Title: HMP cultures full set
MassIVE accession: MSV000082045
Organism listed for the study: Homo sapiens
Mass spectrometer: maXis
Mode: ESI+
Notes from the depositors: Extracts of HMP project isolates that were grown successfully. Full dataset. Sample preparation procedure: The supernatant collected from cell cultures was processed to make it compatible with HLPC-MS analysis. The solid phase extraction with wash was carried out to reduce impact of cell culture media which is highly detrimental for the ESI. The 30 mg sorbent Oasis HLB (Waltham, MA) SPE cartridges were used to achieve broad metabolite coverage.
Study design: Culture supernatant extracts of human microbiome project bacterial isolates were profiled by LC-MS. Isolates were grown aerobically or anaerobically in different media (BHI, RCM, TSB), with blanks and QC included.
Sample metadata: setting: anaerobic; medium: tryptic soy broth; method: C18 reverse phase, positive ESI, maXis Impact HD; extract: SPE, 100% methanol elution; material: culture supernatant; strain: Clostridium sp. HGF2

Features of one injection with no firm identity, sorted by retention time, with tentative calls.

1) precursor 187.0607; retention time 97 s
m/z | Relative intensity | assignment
75.042 | 5.3 | 
83.086 | 7.2 | 
85.028 | 9.9 | C4H5O2+
86.097 | 6.7 | 
91.055 | 4.6 | C7H7+ (CH4O5 lost)
97.967 | 5.1 | 
111.081 | 5.5 | 
113.023 | 100.0 | C5H5O3+ (C3H6O2 lost)
126.127 | 4.6 | 
129.101 | 6.9 | 
137.035 | 6.1 | 
141.942 | 5.9 | 
144.045 | 4.8 | 
145.940 | 6.3 | 
151.071 | 5.9 | 
155.033 | 11.8 | C7H7O4+ (CH4O lost)
155.062 | 4.8 | 
159.965 | 8.2 | 
163.940 | 13.0 | 
169.085 | 6.9 | 
173.048 | 9.9 | 
187.062 | 25.5 | 
Result: Ion formula probably C8H11O5+. (p = 0.61)

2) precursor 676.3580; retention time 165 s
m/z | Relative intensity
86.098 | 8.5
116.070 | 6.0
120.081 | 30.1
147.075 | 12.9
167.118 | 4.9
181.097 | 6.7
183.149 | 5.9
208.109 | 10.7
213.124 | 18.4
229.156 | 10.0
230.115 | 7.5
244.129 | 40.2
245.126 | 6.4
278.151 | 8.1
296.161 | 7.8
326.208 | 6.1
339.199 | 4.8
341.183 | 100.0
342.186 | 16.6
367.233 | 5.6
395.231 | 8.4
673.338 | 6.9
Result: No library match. Formula: undetermined. Fragments with one fitting formula: 120.081 C8H10N+, 116.070 C5H10NO2+.

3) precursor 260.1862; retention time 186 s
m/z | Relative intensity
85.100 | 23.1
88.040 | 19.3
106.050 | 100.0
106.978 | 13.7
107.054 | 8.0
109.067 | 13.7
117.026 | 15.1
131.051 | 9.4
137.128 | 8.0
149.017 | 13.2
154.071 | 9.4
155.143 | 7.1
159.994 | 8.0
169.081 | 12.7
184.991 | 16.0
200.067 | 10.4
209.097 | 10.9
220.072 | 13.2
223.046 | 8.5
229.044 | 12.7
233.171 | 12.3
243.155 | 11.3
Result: Ion formula C13H26NO4+; adduct and structure open. Some main peaks are unassigned, so the spectrum may be mixed.

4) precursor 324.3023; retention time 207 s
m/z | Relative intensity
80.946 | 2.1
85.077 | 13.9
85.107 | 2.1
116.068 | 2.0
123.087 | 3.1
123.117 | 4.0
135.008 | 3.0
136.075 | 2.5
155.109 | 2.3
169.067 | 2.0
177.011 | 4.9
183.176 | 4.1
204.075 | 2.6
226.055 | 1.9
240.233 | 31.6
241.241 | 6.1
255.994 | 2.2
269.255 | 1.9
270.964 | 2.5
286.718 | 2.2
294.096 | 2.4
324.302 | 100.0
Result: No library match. Tentative formulas, best first: C19H38N3O+, score 0.12. Fragments with one fitting formula: 123.117 C9H15+, 85.077 C4H9N2+.

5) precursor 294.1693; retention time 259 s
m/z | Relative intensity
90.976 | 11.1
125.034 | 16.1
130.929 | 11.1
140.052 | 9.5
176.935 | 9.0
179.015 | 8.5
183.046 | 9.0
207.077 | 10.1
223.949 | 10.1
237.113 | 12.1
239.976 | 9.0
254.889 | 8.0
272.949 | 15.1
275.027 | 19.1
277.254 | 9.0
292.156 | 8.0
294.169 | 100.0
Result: Ion formula probably C14H25NNaO4+. Another ion of the same compound would help confirm this.

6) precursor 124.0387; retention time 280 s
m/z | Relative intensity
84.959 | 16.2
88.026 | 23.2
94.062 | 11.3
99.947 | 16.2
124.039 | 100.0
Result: Ion formula probably C6H6NO2+. Possibly formed in the source.

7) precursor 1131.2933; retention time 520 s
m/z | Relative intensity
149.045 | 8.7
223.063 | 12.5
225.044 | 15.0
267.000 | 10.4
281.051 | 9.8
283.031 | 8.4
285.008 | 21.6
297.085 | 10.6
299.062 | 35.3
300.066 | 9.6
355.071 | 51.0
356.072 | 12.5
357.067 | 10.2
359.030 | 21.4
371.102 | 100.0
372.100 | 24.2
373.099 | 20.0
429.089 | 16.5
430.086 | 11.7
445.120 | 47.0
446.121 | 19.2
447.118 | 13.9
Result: Likely siloxane background ion. (p = 0.95)

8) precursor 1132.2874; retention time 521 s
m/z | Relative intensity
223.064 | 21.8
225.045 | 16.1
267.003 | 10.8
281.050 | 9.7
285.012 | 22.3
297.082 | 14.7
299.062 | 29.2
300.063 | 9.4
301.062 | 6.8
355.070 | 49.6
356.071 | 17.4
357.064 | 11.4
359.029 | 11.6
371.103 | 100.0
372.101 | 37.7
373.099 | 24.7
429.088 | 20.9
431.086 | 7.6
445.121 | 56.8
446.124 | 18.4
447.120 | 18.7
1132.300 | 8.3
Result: Likely siloxane background ion. (p = 0.95)
